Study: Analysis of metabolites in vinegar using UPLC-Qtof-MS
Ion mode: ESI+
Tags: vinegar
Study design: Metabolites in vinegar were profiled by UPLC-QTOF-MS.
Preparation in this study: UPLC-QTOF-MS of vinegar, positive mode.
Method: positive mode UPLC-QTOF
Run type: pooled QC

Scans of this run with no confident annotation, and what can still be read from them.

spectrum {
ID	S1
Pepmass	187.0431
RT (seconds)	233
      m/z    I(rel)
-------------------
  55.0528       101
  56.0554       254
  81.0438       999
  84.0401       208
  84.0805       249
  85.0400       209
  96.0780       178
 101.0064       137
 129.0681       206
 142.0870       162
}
Small ions: 55.0528 C4H7+.

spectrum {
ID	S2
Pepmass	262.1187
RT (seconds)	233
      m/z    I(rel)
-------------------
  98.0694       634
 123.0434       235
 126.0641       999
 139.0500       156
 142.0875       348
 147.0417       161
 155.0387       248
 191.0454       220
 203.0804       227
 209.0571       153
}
Not annotated.

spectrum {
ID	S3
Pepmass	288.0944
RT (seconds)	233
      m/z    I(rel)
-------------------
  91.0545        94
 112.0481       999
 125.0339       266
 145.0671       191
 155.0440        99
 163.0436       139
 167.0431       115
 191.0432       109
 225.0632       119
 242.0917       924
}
Neutral losses: CH2O2 to 242.0917. Small ions: 112.0481 C4H6N3O+. Ranked ion formulas (unconfirmed): C14H14N3O4+ 0.28.

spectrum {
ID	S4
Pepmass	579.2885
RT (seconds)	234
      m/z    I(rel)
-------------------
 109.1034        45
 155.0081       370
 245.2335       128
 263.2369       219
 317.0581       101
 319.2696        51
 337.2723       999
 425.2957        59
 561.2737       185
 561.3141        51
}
Best ion formula, uncertain: C27H48O11P+.
Peaks:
  155.0081 C3H8O5P+
  263.2369 C18H31O+
  337.2723 C21H37O3+
  561.2737 C27H46O10P+ (H2O lost)

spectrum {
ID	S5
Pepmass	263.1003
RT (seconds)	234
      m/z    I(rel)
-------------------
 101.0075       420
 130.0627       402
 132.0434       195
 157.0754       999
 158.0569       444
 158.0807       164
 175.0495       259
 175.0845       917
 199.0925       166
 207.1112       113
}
Ion C13H15N2O4+, likely [M+H]+ of C13H14N2O4; structure open.
Peaks:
  130.0627 C9H8N+
  132.0434 C8H6NO+
  157.0754 C10H9N2+
  175.0495 C9H7N2O2+ (C4H8O2 lost)
  175.0845 C10H11N2O+ (C3H4O3 lost)
  207.1112 C11H15N2O2+ (C2O2 lost)
Chance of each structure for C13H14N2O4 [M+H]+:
  2-acetamido-3-(2-oxo-1,3-dihydroindol-3-yl)propanoic acid, CC(=O)NC(CC1C(=O)Nc2ccccc21)C(=O)O 6%
  CC(=O)N1C(C(=O)O)CC2(O)c3ccccc3NC12 4%
  none of these 90%

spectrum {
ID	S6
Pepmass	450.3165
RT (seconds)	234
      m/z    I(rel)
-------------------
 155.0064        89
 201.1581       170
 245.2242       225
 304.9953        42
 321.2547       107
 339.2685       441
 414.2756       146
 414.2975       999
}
Likely glycodeoxycholic acid, CC(CCC(=O)NCC(=O)O)C1CCC2C3CCC4CC(O)CCC4(C)C3CC(O)C12C or a close isomer (C26H43NO5, [M+H]+). Class: Steroids and steroid derivatives.
Peaks:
  245.2242 C18H29+
  321.2547 C24H33+
  339.2685 C24H35O+
  414.2975 C26H40NO3+ (2 H2O lost)
Chance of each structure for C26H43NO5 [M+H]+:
  glycodeoxycholic acid, CC(CCC(=O)NCC(=O)O)C1CCC2C3CCC4CC(O)CCC4(C)C3CC(O)C12C 15%
  Glycoursodeoxycholic acid, CC(CCC(=O)NCC(=O)O)C1CCC2C3C(O)CC4CC(O)CCC4(C)C3CCC12C 6%
  none of these 79%

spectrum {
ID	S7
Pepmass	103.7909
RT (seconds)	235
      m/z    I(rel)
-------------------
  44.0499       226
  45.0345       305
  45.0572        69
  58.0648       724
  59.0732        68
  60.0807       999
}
No annotation.

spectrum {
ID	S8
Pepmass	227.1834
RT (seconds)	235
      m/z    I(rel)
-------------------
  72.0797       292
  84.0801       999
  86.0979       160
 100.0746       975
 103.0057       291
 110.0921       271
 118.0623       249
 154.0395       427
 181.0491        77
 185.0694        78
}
Small ions: 84.0801 C5H10N+, 72.0797 C4H10N+.

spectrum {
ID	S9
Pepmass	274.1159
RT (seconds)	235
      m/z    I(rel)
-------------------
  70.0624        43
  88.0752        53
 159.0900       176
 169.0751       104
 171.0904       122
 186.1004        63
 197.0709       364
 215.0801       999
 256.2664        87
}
Ranked ion formulas (unconfirmed): C14H16N3O3+ 0.65. Top candidate: [M+H]+ of C14H15N3O3. If C14H16N3O3+: fragment formulas: 215.0801 C12H11N2O2+, 197.0709 C12H9N2O+, 186.1004 C11H12N3+, 171.0904 C11H11N2+, 169.0751 C11H9N2+, 159.0900 C10H11N2+, 88.0752 C4H10NO+.

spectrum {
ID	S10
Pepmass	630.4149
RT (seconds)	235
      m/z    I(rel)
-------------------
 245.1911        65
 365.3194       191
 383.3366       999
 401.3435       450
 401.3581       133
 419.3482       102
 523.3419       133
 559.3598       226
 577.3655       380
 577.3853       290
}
Best ion formula, uncertain: C33H60NO10+. Class: Steroids and steroid derivatives.
Peaks:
  245.1911 C17H25O+
  401.3435 C27H45O2+
  401.3581 C24H49O4+
  419.3482 C27H47O3+
  523.3419 C26H51O10+
  559.3598 C33H51O7+ (H9NO3 lost)
  577.3655 C33H53O8+ (2 H2O + NH3 lost)
  577.3853 C30H57O10+ (C3H3N lost)

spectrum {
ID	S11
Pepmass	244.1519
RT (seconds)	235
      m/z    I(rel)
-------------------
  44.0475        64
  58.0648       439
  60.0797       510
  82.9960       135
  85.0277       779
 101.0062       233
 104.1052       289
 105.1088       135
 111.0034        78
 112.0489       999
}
Composition C12H22NO4+; not identified further.
Peaks:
  44.0475 C2H6N+
  58.0648 C3H8N+
  60.0797 C3H10N+
  85.0277 C4H5O2+
  104.1052 C5H14NO+

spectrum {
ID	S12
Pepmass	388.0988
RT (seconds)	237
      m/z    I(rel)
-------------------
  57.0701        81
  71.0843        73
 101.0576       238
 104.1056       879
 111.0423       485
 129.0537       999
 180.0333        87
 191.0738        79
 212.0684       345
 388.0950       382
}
Neutral losses: C6H8O6 to 212.0684. Small ions: 104.1056 C5H14NO+, 71.0843 C5H11+, 57.0701 C4H9+.

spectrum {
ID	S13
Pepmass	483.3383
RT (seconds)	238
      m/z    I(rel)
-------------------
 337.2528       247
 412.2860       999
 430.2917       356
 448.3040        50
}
[M+NH4]+ of C26H43NO6; best candidate, uncertain: glycocholic acid, CC(CCC(=O)NCC(=O)O)C1CCC2C3C(O)CC4CC(O)CCC4(C)C3CC(O)C12C. Class: Steroids and steroid derivatives.
Peaks:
  412.2860 C26H38NO3+ (H9NO3 lost)
  430.2917 C26H40NO4+ (2 H2O + NH3 lost)
  448.3040 C26H42NO5+ (H2O + NH3 lost)
Chance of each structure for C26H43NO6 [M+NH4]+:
  glycocholic acid, CC(CCC(=O)NCC(=O)O)C1CCC2C3C(O)CC4CC(O)CCC4(C)C3CC(O)C12C 69%
  glycohyocholic acid, CC(CCC(=O)NCC(=O)O)C1CCC2C3C(O)C(O)C4CC(O)CCC4(C)C3CCC12C 5%
  none of these 26%

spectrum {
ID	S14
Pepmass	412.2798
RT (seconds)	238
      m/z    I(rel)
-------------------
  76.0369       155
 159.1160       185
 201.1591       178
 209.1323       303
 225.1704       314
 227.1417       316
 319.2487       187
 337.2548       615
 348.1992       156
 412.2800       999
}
Composition C26H38NO3+; not identified further. Possibly formed in the source.
Peaks:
  159.1160 C12H15+
  209.1323 C16H17+
  227.1417 C16H19O+
  412.2800 C26H38NO3+ (precursor)

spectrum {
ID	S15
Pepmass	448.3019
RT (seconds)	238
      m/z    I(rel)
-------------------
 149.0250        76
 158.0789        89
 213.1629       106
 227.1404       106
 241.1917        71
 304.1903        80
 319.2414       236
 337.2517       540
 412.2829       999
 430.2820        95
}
Composition C26H42NO5+; not identified further. Class: Steroids and steroid derivatives. A better scan would help confirm this.
Peaks:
  158.0789 C7H12NO3+
  213.1629 C16H21+
  227.1404 C16H19O+
  241.1917 C18H25+
  304.1903 C18H26NO3+
  319.2414 C24H31+
  337.2517 C24H33O+
  412.2829 C26H38NO3+ (2 H2O lost)

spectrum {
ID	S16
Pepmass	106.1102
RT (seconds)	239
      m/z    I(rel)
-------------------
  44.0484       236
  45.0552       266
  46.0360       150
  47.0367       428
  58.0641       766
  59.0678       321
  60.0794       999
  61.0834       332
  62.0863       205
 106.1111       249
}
Neutral losses: C3H9N to 47.0367. Small ions: 60.0794 C3H10N+.

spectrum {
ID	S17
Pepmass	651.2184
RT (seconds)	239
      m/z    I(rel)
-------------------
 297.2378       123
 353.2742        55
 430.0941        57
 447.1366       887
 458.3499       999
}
No confident match or formula.

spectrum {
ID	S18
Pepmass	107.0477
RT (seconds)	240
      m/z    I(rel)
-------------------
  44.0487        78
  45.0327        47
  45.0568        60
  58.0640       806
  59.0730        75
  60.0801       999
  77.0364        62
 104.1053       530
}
Small ions: 60.0801 C3H10N+, 58.0640 C3H8N+, 44.0487 C2H6N+.

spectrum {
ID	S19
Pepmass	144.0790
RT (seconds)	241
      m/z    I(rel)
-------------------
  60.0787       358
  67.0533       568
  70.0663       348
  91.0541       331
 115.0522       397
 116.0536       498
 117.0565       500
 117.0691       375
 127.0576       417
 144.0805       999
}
Best ion formula, uncertain: C10H10N+. Possibly formed in the source.

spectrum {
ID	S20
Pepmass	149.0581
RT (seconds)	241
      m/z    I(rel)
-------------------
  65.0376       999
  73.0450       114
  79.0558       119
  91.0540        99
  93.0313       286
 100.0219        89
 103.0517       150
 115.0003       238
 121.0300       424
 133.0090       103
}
Best ion formula, uncertain: C9H9O2+.
Peaks:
  65.0376 C5H5+ (C4H4O2 lost)
  91.0540 C7H7+ (C2H2O2 lost)
  93.0313 C6H5O+ (C3H4O lost)
  103.0517 C8H7+ (CH2O2 lost)

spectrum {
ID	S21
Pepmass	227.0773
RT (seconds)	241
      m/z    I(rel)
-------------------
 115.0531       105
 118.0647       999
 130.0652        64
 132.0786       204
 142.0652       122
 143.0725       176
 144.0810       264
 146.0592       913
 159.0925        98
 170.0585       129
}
[M+Na]+ of C11H12N2O2; best candidate, uncertain: Tryptophan, NC(Cc1c[nH]c2ccccc12)C(=O)O. Class: Indoles and derivatives. Another ion of the same compound would help confirm this.
Peaks:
  115.0531 C9H7+
  118.0647 C8H8N+
  130.0652 C9H8N+ (C2H4NNaO2 lost)
  142.0652 C10H8N+ (CH4NNaO2 lost)
  144.0810 C10H10N+ (CH2NNaO2 lost)
  146.0592 C9H8NO+ (C2H4NNaO lost)
  159.0925 C10H11N2+ (CHNaO2 lost)

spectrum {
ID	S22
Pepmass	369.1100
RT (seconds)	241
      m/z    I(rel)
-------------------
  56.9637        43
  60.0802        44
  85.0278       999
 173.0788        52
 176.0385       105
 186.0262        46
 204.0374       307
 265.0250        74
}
Ranked ion formulas (unconfirmed): C16H21N2O6S+ 0.11.

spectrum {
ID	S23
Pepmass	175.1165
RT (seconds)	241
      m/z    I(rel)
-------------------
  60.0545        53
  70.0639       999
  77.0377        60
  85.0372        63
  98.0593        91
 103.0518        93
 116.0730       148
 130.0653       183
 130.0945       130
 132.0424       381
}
Likely Arginine, NC(N)=NCCCC(N)C(=O)O (C6H14N4O2, [M+H]+). Class: Carboxylic acids and derivatives.
Peaks:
  70.0639 C4H8N+
  98.0593 C5H8NO+ (CH7N3O lost)
Chance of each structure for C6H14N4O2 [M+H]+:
  Arginine, NC(N)=NCCCC(N)C(=O)O 79%
  none of these 21%

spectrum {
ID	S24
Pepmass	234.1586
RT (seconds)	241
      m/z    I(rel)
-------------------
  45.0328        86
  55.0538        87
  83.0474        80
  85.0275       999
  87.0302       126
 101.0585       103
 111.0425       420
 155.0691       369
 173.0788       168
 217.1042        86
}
Small ions: 55.0538 C4H7+, 45.0328 C2H5O+.

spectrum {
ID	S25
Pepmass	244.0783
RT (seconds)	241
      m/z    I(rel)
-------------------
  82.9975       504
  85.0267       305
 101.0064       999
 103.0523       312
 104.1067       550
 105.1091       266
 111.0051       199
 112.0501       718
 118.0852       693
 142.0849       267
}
Small ions: 118.0852 C5H12NO2+, 104.1067 C5H14NO+.

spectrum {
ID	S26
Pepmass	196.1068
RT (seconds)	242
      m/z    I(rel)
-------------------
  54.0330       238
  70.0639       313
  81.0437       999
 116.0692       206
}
Likely 1-(1H-imidazol-5-ylmethyl)pyrrolidine-2-carboxylic acid, O=C(O)C1CCCN1Cc1cnc[nH]1 (C9H13N3O2, [M+H]+). Class: Carboxylic acids and derivatives.
Peaks:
  54.0330 C3H4N+
  70.0639 C4H8N+ pyrrolinium (proline/pyrrolidine immonium)
  81.0437 C4H5N2+ (piece *Cc1cnc[nH]1)
  116.0692 C5H10NO2+ (piece *N1CCCC1C(=O)O)
Chance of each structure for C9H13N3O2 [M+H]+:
  1-(1H-imidazol-5-ylmethyl)pyrrolidine-2-carboxylic acid, O=C(O)C1CCCN1Cc1cnc[nH]1 74%
  none of these 26%

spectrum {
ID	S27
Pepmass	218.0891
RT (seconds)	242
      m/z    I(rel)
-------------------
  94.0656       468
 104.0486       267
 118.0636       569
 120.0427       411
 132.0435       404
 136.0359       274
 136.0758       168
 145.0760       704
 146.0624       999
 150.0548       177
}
Composition C9H13N3NaO2+; not identified further. Class: Carboxylic acids and derivatives. Another ion of the same compound would help confirm this.
Peaks:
  94.0656 C6H8N+
  104.0486 C7H6N+
  132.0435 C8H6NO+ (CH7N2NaO lost)
  136.0359 C5H7NNaO2+ (C4H6N2 lost)
  136.0758 C8H10NO+ (CH3N2NaO lost)
  145.0760 C9H9N2+ (H4NNaO2 lost)
  150.0548 C8H8NO2+ (CH5N2Na lost)

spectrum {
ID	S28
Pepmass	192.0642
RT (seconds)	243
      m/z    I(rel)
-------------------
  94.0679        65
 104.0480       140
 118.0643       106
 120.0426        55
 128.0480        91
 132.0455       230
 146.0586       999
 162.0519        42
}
Ion C10H10NO3+, likely [M+H]+ of C10H9NO3; structure open. A better scan would help confirm this.
Peaks:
  104.0480 C7H6N+ (C3H4O3 lost)
  118.0643 C8H8N+ (C2H2O3 lost)
  120.0426 C7H6NO+ (C3H4O2 lost)
  128.0480 C9H6N+ (CH2O2 + H2O lost)
  146.0586 C9H8NO+ (CH2O2 lost)

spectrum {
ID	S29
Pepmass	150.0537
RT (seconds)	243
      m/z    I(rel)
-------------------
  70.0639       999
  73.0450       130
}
Best ion formula, uncertain: C8H8NO2+. Possibly formed in the source.

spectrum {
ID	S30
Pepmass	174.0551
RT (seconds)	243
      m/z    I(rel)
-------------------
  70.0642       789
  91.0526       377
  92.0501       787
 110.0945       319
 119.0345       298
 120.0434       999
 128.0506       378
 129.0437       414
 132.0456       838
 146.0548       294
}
Neutral losses: C2H2O to 132.0456, CH2O2 to 128.0506. Ranked ion formulas (unconfirmed): C7H12NO2S+ 0.37.

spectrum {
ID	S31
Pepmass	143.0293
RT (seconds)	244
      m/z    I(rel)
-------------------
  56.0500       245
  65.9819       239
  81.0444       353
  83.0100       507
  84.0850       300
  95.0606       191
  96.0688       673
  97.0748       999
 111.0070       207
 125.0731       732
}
Small ions: 95.0606 C5H7N2+, 56.0500 C3H6N+.

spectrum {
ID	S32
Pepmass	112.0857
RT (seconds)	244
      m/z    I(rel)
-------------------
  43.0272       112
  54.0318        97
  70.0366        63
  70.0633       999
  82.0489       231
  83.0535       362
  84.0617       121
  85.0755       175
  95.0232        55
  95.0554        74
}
Ion C5H10N3+, likely [M+H]+ of C5H9N3; structure open.
Peaks:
  54.0318 C3H4N+ (C2H6N2 lost)
  70.0633 C4H8N+ (CH2N2 lost)
  85.0755 C4H9N2+ (HCN lost)

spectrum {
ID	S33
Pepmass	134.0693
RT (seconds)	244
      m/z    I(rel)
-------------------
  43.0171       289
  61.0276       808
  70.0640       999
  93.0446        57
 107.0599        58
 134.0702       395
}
Ion C5H9N3Na+, likely [M+Na]+ of C5H9N3; structure open. Another ion of the same compound would help confirm this.
Peaks:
  70.0640 C4H8N+ (CHN2Na lost)
  93.0446 C5H5N2+ (H4NNa lost)

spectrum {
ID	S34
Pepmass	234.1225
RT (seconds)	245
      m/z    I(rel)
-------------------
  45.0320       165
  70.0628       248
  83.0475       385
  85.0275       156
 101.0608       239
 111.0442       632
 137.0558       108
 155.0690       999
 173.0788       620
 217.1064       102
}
Small ions: 101.0608 C5H9O2+, 70.0628 C4H8N+, 45.0320 C2H5O+.
